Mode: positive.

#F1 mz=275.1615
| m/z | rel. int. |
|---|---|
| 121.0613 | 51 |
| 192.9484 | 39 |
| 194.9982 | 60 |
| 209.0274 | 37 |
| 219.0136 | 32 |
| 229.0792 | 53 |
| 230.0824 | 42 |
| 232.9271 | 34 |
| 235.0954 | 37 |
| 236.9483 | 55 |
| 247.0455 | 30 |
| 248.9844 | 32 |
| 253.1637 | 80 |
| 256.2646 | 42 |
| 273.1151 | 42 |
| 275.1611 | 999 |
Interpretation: The ion is C15H24NaO3+. This ion alone may not settle the call. RT = 4.7 min

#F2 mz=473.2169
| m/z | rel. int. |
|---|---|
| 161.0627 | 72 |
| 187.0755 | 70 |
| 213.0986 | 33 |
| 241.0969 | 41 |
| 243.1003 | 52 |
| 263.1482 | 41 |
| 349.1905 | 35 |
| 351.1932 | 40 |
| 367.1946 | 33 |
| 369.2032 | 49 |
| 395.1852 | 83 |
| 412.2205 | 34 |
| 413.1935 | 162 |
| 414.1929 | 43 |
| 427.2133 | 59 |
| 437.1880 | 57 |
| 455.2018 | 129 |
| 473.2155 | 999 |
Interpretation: Peaks explained: 455.2018 C26H31O7+, 413.1935 C24H29O6+, 395.1852 C24H27O5+, 187.0755 C12H11O2+. Best ion formula, uncertain: C26H33O8+. Estimated probability 0.57. RT = 4.7 min

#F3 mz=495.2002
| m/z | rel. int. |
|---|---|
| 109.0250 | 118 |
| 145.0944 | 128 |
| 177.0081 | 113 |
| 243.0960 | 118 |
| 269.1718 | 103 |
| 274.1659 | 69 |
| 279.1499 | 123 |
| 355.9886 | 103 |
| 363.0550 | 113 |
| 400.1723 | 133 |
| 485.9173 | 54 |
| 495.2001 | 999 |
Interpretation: Best ion formula, uncertain: C26H32NaO8+. This ion alone may not settle the call. RT = 4.7 min

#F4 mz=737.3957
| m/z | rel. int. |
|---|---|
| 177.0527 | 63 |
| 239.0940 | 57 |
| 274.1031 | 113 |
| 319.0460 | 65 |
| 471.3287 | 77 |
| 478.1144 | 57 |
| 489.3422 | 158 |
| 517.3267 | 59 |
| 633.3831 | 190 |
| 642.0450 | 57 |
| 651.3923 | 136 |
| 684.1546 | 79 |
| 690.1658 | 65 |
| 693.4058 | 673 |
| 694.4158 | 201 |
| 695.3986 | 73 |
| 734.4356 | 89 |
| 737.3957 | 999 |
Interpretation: Best ion formula, uncertain: C43H53N4O7+. This scan alone may not settle the call. RT = 4.7 min

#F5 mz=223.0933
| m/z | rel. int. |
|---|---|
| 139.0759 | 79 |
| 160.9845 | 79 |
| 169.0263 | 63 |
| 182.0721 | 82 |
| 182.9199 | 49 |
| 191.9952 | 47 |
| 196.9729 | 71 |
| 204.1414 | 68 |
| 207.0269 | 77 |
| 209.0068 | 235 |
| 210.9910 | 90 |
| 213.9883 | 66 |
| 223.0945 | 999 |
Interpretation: Likely siloxane background ion. This scan alone may not settle the call. Estimated probability 0.93. RT = 4.7 min

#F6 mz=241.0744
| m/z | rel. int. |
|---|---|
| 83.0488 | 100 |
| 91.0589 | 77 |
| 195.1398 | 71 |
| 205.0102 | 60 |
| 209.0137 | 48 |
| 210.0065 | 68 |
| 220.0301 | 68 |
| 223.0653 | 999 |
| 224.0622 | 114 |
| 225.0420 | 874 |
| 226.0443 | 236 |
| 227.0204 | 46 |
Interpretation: Likely siloxane background ion. Estimated probability 0.95. RT = 4.8 min

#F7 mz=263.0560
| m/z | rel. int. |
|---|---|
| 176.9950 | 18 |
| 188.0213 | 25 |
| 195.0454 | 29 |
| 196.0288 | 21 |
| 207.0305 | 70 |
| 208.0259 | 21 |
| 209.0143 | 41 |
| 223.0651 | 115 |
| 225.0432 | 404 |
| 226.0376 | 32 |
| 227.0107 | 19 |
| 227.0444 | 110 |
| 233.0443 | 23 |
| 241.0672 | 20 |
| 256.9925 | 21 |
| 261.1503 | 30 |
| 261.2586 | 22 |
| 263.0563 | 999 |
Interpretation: Likely siloxane background ion. Estimated probability 0.95. RT = 4.8 min

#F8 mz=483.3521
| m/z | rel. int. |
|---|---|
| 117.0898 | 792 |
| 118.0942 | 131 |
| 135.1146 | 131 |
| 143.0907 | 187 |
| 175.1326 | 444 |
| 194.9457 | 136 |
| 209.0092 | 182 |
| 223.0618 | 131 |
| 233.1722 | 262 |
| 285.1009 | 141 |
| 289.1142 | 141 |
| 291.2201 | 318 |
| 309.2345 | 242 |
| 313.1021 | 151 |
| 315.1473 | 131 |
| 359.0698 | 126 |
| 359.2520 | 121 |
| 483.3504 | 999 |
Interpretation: Fragments: 233.1722 C12H25O4+, 175.1326 C9H19O3+, 117.0898 C6H13O2+. Likely PPG (8), CC(O)COC(C)COC(C)COC(C)COC(C)COC(C)COC(C)COC(C)CO (C24H50O9, [M+H]+). RT = 4.8 min

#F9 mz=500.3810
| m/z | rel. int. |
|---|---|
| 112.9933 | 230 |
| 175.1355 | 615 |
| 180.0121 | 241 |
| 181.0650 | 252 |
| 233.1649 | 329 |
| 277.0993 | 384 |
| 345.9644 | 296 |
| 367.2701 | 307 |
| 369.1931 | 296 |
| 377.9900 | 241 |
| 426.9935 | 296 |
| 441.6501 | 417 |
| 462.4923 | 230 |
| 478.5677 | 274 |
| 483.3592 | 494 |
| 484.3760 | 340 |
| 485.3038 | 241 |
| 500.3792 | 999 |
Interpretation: The ion is C24H54NO9+. This scan alone may not settle the call. Some main peaks are unassigned, so the spectrum may be mixed. RT = 4.8 min

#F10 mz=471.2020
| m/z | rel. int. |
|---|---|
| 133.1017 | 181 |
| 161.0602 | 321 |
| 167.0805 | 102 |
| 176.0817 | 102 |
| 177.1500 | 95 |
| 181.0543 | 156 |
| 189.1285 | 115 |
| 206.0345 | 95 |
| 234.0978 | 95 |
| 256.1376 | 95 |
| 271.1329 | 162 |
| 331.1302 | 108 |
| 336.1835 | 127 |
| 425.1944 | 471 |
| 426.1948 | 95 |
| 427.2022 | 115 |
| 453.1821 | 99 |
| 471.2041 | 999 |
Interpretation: Fragments: 425.1944 C25H29O6+, 271.1329 C17H19O3+, 161.0602 C10H9O2+, 133.1017 C10H13+. [M+H]+ of C26H30O8; best candidate, uncertain: Limonin, CC1(C)OC2CC(=O)OCC23C1CC(=O)C1(C)C3CCC2(C)C(c3ccoc3)OC(=O)C3OC321. RT = 4.8 min

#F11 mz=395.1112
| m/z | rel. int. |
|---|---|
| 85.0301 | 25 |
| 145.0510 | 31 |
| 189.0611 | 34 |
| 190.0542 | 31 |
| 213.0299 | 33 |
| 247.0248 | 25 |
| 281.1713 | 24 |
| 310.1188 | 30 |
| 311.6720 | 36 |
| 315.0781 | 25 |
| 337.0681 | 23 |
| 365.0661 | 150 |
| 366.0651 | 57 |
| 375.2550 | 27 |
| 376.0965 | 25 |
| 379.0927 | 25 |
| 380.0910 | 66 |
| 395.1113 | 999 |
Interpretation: Best ion formula, uncertain: C20H20NaO7+. RT = 4.9 min

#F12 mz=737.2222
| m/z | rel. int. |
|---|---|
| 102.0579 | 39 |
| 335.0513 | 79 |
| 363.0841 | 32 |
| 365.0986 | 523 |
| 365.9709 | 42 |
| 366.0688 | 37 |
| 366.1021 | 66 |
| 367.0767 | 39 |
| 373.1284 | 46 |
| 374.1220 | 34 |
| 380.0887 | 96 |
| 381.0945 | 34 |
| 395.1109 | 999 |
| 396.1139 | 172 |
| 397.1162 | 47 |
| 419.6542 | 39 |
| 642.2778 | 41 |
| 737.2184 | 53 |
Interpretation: Best ion formula, uncertain: C32H42NaO18+. This scan alone may not settle the call. Estimated probability 0.80. RT = 4.9 min

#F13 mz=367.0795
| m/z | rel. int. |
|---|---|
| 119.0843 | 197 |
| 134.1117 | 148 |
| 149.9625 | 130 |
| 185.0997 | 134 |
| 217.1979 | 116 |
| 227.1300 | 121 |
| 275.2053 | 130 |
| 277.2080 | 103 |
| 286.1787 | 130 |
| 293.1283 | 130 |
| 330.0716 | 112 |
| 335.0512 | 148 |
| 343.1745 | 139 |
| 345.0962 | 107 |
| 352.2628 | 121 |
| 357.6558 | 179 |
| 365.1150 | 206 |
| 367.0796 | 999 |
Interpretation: Best ion formula, uncertain: C18H16NaO7+. This scan alone may not settle the call. Some main peaks are unassigned, so the spectrum may be mixed. RT = 4.9 min

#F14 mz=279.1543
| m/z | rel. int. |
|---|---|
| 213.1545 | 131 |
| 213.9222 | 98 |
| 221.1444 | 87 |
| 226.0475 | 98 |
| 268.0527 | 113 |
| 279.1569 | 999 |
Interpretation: Best ion formula, uncertain: C14H24NaO4+. This ion alone may not settle the call. RT = 4.9 min

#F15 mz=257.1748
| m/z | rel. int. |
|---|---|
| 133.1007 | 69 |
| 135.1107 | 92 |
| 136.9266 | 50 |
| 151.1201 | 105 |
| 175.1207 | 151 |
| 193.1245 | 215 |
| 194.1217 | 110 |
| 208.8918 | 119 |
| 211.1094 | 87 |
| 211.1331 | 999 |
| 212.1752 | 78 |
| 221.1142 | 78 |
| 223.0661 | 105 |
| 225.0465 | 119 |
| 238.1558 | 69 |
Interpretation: Best ion formula, uncertain: C14H25O4+. This scan alone may not settle the call. Estimated probability 0.76. RT = 5.0 min

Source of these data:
Organism: Citrus sinensis
Instrument: maXis 4G
Sample metadata: material: leaf; extract: ethanol (100%)
Data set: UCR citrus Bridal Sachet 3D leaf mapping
